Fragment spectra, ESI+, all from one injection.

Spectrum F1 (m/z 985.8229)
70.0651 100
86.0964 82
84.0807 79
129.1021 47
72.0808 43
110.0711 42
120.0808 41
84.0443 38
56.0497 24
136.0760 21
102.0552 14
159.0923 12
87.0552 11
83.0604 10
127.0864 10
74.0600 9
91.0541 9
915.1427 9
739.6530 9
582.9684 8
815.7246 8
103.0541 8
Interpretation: Fragments with one fitting formula: 86.0964 C5H12N+, 84.0807 C5H10N+, 70.0651 C4H8N+. RT = 5.2 min

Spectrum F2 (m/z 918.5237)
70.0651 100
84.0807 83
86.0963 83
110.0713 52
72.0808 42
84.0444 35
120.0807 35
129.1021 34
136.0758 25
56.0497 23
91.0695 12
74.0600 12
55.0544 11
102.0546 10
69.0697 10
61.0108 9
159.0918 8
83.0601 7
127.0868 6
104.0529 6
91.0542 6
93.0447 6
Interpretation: Fragments with one fitting formula: 86.0963 C5H12N+, 84.0807 C5H10N+, 70.0651 C4H8N+. RT = 5.2 min

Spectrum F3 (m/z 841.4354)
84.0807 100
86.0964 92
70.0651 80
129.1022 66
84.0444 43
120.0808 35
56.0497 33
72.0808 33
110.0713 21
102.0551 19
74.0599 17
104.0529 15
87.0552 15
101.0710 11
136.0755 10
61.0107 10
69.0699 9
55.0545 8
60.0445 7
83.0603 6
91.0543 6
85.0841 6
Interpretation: Fragments with one fitting formula: 86.0964 C5H12N+, 84.0807 C5H10N+, 70.0651 C4H8N+. RT = 5.2 min

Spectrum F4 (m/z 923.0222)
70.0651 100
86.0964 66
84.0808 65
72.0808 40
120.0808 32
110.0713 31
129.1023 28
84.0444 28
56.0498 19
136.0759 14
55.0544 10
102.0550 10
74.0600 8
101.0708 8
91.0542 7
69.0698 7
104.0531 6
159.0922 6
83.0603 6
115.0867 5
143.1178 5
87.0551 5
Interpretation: Fragments with one fitting formula: 86.0964 C5H12N+, 84.0808 C5H10N+, 70.0651 C4H8N+. RT = 5.2 min

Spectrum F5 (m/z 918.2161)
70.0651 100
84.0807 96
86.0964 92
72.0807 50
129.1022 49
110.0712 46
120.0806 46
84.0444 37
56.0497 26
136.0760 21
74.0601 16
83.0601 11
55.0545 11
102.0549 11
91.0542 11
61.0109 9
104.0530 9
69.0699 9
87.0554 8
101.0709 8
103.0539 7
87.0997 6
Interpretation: Fragments with one fitting formula: 86.0964 C5H12N+, 84.0807 C5H10N+, 70.0651 C4H8N+. RT = 5.2 min

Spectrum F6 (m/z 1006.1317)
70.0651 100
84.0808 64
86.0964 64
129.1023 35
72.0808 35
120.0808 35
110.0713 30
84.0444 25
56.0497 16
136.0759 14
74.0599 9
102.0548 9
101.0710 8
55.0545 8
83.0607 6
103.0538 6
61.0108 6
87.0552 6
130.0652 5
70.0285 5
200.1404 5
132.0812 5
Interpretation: Fragments with one fitting formula: 86.0964 C5H12N+, 84.0808 C5H10N+, 70.0651 C4H8N+. RT = 5.2 min

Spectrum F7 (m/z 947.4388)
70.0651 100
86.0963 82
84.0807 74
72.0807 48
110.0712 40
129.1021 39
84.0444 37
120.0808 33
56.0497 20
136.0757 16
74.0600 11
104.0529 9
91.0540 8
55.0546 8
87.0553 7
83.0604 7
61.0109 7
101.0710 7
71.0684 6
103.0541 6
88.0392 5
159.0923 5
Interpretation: Fragments with one fitting formula: 86.0963 C5H12N+, 84.0807 C5H10N+, 70.0651 C4H8N+. RT = 5.2 min

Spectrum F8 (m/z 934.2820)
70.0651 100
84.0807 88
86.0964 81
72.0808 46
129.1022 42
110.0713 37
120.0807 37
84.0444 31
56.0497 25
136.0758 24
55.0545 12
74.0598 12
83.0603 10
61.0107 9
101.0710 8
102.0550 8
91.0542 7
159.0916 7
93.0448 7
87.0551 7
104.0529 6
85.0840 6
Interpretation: Fragments with one fitting formula: 86.0964 C5H12N+, 84.0807 C5H10N+, 70.0651 C4H8N+. RT = 5.2 min

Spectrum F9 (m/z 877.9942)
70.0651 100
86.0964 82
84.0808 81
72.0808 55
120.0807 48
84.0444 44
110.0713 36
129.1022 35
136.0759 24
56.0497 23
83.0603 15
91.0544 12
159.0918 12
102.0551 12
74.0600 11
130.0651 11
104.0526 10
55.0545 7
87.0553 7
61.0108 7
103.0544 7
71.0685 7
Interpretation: Fragments with one fitting formula: 86.0964 C5H12N+, 84.0808 C5H10N+, 70.0651 C4H8N+. RT = 5.2 min

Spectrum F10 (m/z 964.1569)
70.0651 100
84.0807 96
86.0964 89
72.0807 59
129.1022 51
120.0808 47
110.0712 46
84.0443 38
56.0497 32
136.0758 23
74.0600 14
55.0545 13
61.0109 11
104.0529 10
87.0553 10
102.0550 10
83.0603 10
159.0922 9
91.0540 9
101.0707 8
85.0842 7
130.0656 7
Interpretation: Fragments with one fitting formula: 86.0964 C5H12N+, 84.0807 C5H10N+, 70.0651 C4H8N+. RT = 5.2 min

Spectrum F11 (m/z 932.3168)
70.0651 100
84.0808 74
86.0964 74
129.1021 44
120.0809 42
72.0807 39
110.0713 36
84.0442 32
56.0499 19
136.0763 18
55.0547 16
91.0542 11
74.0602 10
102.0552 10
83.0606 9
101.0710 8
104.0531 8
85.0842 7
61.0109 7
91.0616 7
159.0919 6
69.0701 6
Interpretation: Fragments with one fitting formula: 86.0964 C5H12N+, 84.0808 C5H10N+, 70.0651 C4H8N+. RT = 5.2 min

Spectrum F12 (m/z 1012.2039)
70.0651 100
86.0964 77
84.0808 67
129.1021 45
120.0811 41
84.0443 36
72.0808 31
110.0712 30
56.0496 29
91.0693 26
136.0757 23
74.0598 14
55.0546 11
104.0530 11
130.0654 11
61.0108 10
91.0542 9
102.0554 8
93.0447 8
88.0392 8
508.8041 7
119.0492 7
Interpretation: Fragments with one fitting formula: 86.0964 C5H12N+, 84.0808 C5H10N+, 70.0651 C4H8N+. RT = 5.2 min

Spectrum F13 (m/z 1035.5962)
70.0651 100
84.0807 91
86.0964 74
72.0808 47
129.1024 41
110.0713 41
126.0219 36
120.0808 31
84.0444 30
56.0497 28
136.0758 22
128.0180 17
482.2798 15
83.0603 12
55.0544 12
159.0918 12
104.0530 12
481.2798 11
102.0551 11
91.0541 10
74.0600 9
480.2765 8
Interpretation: Fragments with one fitting formula: 86.0964 C5H12N+, 84.0807 C5H10N+, 70.0651 C4H8N+. RT = 5.2 min

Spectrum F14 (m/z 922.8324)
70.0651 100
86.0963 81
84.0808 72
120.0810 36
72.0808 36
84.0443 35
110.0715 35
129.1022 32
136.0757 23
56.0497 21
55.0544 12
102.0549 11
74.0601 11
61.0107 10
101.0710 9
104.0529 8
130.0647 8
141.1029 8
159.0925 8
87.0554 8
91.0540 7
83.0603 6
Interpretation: Fragments with one fitting formula: 86.0963 C5H12N+, 84.0808 C5H10N+, 70.0651 C4H8N+. RT = 5.3 min

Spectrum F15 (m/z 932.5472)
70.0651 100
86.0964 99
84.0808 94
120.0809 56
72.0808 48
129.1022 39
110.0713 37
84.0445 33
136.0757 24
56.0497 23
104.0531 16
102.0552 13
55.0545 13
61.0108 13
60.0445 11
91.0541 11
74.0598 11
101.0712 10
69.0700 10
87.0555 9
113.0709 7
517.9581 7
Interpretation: Fragments with one fitting formula: 86.0964 C5H12N+, 84.0808 C5H10N+, 70.0651 C4H8N+. RT = 5.3 min

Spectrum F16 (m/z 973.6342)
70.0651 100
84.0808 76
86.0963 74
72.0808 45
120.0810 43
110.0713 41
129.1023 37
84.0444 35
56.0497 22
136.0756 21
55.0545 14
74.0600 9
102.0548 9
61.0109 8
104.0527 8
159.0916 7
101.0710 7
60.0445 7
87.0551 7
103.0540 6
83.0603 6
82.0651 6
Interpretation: Fragments with one fitting formula: 86.0963 C5H12N+, 84.0808 C5H10N+, 70.0651 C4H8N+. RT = 5.3 min

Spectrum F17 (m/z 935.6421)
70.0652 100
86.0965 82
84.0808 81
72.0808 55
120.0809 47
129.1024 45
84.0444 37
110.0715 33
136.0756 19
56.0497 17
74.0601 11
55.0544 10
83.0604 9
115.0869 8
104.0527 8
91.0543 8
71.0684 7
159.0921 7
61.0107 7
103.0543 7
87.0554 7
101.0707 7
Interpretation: Fragments with one fitting formula: 86.0965 C5H12N+, 84.0808 C5H10N+, 70.0652 C4H8N+. RT = 5.3 min

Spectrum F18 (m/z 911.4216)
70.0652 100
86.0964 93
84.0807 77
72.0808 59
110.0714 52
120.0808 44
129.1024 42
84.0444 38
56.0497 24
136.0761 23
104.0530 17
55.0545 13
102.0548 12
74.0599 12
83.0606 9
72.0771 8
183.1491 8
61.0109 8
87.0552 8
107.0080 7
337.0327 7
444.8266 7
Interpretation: Fragments with one fitting formula: 86.0964 C5H12N+, 84.0807 C5H10N+, 70.0652 C4H8N+. RT = 5.3 min

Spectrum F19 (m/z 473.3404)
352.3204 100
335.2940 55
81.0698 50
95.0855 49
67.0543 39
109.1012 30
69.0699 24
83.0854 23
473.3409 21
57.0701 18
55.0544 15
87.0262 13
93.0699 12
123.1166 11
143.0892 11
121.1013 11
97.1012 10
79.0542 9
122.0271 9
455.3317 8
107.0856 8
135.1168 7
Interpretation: Fragments with one fitting formula: 95.0855 C7H11+, 81.0698 C6H9+, 67.0543 C5H7+. Formula candidates: C25H49N2O4S+ (97% of fragment height). RT = 6.3 min

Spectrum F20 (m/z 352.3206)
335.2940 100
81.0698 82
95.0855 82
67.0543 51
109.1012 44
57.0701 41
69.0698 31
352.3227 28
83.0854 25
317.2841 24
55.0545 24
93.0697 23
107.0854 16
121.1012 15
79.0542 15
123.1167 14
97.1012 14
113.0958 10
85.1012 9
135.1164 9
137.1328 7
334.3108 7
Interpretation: Losses from the precursor: NH3 to 335.2940, H2O + NH3 to 317.2841. Assigned ions: 335.2940 C22H39O2+, 95.0855 C7H11+, 81.0698 C6H9+. Tentatively the lipid FA 22:3 (C22H38O2, [M+NH4]+). RT = 6.9 min

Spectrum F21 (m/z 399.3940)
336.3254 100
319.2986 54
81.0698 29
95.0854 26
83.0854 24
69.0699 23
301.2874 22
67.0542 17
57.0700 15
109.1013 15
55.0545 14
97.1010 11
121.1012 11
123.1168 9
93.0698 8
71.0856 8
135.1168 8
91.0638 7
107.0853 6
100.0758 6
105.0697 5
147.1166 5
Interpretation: Formula candidates: C24H51N2O2+ (82% of fragment height). If right, neutral C24H50N2O2, [M+H]+. If C24H51N2O2+: main product ions: 336.3254 C22H42NO+, 95.0854 C7H11+, 83.0854 C6H11+, 81.0698 C6H9+, 69.0699 C5H9+, 67.0542 C5H7+. RT = 8.0 min

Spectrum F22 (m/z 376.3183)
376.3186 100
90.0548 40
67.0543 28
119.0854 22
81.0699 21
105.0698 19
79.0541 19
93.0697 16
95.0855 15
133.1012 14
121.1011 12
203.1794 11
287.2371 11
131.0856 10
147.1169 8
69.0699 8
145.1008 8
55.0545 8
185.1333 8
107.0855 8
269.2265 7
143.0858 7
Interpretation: Fragments with one fitting formula: 119.0854 C9H11+, 90.0548 C3H8NO2+, 67.0543 C5H7+. RT = 8.1 min

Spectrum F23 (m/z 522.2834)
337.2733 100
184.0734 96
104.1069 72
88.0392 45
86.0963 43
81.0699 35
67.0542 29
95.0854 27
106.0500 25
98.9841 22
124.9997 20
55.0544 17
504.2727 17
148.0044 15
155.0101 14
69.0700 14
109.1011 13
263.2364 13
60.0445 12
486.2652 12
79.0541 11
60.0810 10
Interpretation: Losses from the precursor: H2O to 504.2727. Tentatively the lipid LPS 18:2 (C24H44NO9P, [M+H]+). This scan alone may not settle the call. RT = 8.6 min

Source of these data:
Source: Mus musculus
Instrument: Q Exactive
Preparation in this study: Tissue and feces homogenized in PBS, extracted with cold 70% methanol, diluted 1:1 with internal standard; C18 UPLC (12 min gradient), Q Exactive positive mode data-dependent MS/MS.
Material: ileum
Extract: 70% methanol
Project: BAAT knockout mouse metabolome
